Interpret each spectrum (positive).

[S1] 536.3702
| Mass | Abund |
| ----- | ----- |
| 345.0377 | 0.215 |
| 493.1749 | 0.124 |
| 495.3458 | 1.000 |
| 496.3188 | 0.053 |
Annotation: Ion formula probably C27H55NO7P+. Confidence 0.52. Retention 360 s.
Peak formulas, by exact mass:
  495.3458 C25H52O7P+ (loss of C2H3N)

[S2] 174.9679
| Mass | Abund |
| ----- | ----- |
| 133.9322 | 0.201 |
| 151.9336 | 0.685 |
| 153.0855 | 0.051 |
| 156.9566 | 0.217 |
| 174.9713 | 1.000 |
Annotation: Likely inorganic or metal-containing ion. Confidence 0.80. Retention 73 s.

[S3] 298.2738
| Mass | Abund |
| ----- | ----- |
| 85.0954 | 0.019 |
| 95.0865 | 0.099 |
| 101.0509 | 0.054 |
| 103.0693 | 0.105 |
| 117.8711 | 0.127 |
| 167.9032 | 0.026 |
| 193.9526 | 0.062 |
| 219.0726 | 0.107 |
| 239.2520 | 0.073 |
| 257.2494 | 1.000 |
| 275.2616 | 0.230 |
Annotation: Ion formula probably C18H36NO2+. This scan alone may not settle the call. Retention 455 s.

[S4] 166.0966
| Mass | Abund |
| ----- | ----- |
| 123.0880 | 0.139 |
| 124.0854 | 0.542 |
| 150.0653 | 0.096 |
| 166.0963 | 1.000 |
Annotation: Ion C8H12N3O+, likely [M+H]+ of C8H11N3O; structure open. This scan alone may not settle the call. Confidence 0.70. Retention 401 s.
Peak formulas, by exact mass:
  124.0854 C6H10N3+ (loss of C2H2O)
  150.0653 C7H8N3O+ (loss of CH4)
  166.0963 C8H12N3O+ precursor

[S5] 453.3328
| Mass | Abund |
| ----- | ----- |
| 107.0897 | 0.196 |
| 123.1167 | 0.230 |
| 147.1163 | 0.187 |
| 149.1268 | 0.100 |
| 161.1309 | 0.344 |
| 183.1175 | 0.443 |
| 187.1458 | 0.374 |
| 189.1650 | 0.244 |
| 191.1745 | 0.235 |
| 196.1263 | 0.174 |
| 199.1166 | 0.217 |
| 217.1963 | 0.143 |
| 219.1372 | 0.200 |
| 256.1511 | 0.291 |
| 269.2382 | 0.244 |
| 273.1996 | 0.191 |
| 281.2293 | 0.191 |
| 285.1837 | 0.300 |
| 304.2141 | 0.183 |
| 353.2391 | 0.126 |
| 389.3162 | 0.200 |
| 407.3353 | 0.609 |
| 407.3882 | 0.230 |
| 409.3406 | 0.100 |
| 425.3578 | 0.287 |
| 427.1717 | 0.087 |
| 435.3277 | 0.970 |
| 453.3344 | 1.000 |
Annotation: Ion formula probably C30H45O3+. This scan alone may not settle the call. Retention 398 s.

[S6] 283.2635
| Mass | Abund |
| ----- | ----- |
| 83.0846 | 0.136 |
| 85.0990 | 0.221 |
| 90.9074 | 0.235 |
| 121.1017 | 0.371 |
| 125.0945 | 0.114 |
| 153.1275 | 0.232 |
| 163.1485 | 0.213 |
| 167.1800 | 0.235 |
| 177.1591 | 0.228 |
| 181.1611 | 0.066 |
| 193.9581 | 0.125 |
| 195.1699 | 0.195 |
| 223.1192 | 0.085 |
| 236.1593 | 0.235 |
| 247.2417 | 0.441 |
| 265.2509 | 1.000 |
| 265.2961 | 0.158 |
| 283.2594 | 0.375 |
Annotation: Ion C18H35O2+, likely [M+H]+ of C18H34O2; structure open. Confidence 0.80. Retention 460 s.
Peak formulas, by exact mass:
  83.0846 C6H11+
  121.1017 C9H13+ (loss of C9H22O2)
  153.1275 C10H17O+ (loss of C8H18O)
  167.1800 C12H23+ (loss of C6H12O2)
  247.2417 C18H31+ (loss of 2 H2O)
  265.2509 C18H33O+ (loss of H2O)
  283.2594 C18H35O2+ precursor

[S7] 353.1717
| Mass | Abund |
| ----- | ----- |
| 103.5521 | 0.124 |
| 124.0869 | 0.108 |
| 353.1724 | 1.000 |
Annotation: Ion formula C20H26NaO4+; adduct and structure open. This ion alone may not settle the call. Retention 303 s.

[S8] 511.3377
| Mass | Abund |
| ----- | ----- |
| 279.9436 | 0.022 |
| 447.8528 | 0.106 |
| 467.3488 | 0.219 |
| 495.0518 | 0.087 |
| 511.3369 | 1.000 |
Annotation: Ion formula probably C30H48NaO5+. Confidence 0.54. Retention 297 s.
Possible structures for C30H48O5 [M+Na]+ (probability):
  euscaphic acid, CC1CCC2(C(=O)O)CCC3(C)C(=CCC4C5(C)CC(O)C(O)C(C)(C)C5CCC43C)C2C1(C)O: 36%
  none of these: 64%
Peak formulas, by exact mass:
  467.3488 C29H48NaO3+ (loss of CO2)
  511.3369 C30H48NaO5+ precursor

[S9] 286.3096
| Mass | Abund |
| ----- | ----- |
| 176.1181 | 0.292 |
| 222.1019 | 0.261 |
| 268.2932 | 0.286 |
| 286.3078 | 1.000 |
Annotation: Ion formula probably C18H40NO+. Retention 391 s.

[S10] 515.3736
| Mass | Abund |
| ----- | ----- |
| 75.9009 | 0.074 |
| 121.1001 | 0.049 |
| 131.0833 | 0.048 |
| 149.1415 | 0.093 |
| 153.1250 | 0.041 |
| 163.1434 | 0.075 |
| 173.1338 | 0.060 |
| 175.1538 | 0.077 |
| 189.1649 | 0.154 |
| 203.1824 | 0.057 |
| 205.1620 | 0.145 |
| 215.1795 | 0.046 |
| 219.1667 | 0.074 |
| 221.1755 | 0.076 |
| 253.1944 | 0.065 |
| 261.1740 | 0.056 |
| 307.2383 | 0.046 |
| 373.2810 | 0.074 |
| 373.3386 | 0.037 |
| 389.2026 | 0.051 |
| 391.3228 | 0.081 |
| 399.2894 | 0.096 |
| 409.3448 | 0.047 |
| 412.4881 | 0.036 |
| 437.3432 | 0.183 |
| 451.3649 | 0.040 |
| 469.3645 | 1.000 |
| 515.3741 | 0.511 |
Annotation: Ion C32H51O5+, likely [M+H]+ of C32H50O5; structure open. Confidence 0.78. Retention 442 s.
Possible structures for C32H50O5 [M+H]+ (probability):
  3-O-Acetylcorosolic acid, CC(=O)OC1C(O)CC2(C)C(CCC3(C)C2CC=C2C4C(C)C(C)CCC4(C(=O)O)CCC23C)C1(C)C: 10%
  COC(=O)C12CCC(C)(C)CC1C1=CCC3C4(C)CC(OC=O)C(O)C(C)(C)C4CCC3(C)C1(C)CC2: 3%
  none of these: 87%
Peak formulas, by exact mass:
  121.1001 C9H13+
  215.1795 C16H23+
  221.1755 C11H25O4+
  253.1944 C19H25+
  391.3228 C25H43O3+ (loss of C7H8O2)
  399.2894 C26H39O3+ (loss of C6H12O2)
  409.3448 C29H45O+ (loss of C3H6O4)
  437.3432 C30H45O2+ (loss of C2H6O3)
  469.3645 C31H49O3+ (loss of CH2O2)
  515.3741 C32H51O5+ precursor

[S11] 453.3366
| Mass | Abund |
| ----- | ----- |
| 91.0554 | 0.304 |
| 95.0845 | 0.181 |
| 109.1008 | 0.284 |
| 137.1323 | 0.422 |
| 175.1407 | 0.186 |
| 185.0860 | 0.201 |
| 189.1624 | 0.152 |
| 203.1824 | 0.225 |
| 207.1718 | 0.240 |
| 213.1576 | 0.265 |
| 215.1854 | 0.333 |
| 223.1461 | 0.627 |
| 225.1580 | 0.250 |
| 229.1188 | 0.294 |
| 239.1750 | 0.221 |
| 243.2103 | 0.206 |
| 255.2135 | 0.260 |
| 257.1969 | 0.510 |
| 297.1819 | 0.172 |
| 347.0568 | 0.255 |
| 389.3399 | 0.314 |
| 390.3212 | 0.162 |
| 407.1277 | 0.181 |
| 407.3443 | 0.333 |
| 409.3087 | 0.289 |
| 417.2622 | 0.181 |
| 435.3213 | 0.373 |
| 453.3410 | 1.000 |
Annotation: Small ions: 137.1323 C10H17+, 109.1008 C8H13+. Retention 365 s.

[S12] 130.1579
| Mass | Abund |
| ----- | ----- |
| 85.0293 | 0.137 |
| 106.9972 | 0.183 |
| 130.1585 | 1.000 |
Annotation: Ion formula probably C8H20N+. This scan alone may not settle the call. Retention 288 s.

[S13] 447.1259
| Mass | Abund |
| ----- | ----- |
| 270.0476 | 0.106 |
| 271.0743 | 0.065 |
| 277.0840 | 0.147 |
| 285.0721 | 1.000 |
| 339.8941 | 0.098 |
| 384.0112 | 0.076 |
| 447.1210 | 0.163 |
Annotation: Ion C20H24NaO10+, likely [M+Na]+ of C20H24O10; structure open. Confidence 0.88. Retention 221 s.
Possible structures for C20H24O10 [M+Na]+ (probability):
  Rutarin, CC(C)(O)C1Cc2cc3ccc(=O)oc3c(OC3OC(CO)C(O)C(O)C3O)c2O1: 35%
  none of these: 65%
Peak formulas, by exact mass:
  270.0476 C13H11NaO5+•
  285.0721 C14H14NaO5+ (loss of C6H10O5)
  447.1210 C20H24NaO10+ precursor

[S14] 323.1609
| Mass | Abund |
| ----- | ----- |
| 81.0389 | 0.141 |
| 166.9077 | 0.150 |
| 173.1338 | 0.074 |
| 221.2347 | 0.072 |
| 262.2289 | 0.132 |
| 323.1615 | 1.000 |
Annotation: Ion formula C19H24NaO3+; adduct and structure open. This ion alone may not settle the call. Retention 365 s.

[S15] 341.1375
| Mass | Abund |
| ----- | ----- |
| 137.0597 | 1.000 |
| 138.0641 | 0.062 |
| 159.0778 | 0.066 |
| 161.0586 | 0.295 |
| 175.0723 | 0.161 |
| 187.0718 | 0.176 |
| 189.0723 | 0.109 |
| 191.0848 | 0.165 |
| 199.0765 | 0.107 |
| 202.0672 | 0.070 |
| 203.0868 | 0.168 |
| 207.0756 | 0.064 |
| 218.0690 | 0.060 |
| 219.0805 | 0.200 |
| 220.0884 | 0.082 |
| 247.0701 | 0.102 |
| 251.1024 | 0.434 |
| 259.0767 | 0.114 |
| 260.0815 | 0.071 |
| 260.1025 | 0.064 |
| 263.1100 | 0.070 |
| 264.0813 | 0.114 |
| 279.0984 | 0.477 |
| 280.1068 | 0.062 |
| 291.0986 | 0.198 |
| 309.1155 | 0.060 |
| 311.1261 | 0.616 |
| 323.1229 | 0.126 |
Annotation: Ion formula C20H21O5+; adduct and structure open. This scan alone may not settle the call. Confidence 0.97. Retention 198 s.
Peak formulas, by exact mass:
  137.0597 C8H9O2+
  161.0586 C10H9O2+ (loss of C10H12O3)
  191.0848 C15H11+ (loss of C5H10O5)
  199.0765 C13H11O2+ (loss of C7H10O3)
  219.0805 C16H11O+ (loss of C4H10O4)
  259.0767 C18H11O2+ (loss of C2H10O3)
  311.1261 C19H19O4+ (loss of CH2O)

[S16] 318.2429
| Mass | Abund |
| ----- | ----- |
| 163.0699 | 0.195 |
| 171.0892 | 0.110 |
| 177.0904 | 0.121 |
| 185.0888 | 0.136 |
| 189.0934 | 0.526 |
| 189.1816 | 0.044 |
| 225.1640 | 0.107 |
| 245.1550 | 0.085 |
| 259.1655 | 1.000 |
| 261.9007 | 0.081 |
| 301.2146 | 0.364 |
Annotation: Ion formula C20H32NO2+; adduct and structure open. This scan alone may not settle the call. Some main peaks are unassigned, so the spectrum may be mixed. Retention 426 s.

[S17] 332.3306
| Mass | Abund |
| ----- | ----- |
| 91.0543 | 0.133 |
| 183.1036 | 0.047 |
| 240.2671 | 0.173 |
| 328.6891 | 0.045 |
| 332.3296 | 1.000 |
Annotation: [M]+ of C23H42N; probably Benzyl-dimethyl-tetradecylammonium, CCCCCCCCCCCCCC[N+](C)(C)Cc1ccccc1 or a near isomer. Confidence 0.90. Retention 369 s.
Possible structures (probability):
  Benzyl-dimethyl-tetradecylammonium, CCCCCCCCCCCCCC[N+](C)(C)Cc1ccccc1 as [M]+: 48%
  N-benzyl-14-methylpentadecan-1-amine, CC(C)CCCCCCCCCCCCCNCc1ccccc1 as [M+H]+: 7%
  N-benzylhexadecan-1-amine, CCCCCCCCCCCCCCCCNCc1ccccc1 as [M+H]+: 5%
  none of these: 40%
Peak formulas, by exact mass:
  91.0543 C7H7+
  240.2671 C16H34N+ (loss of C7H8)
  332.3296 C23H42N+ precursor

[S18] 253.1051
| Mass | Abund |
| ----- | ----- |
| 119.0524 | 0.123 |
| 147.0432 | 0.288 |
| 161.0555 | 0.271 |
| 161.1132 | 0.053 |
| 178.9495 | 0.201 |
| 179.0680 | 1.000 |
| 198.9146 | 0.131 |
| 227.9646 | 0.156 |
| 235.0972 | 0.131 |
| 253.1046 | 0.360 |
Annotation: Ion formula probably C13H17O5+. This scan alone may not settle the call. Some main peaks are unassigned, so the spectrum may be mixed. Retention 138 s.

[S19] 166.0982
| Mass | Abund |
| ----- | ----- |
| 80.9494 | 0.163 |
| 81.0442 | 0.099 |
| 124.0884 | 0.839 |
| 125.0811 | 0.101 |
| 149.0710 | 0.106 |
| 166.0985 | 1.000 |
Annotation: Candidate ion formulas, none certain: C8H12N3O+, score 0.56. If right, neutral C8H11N3O, [M+H]+. Assuming C8H12N3O+: fragments: 149.0710 C8H9N2O+, 81.0442 C4H5N2+. Neutral losses: NH3 to 149.0710, C2H2O to 124.0884. Retention 448 s.

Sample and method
Sample origin: Rosmarinus officinalis
Acquired on: Maxis II qTOF
Method: Maxis II qTOF
Setting: plant zone 5
Material: stem
Title: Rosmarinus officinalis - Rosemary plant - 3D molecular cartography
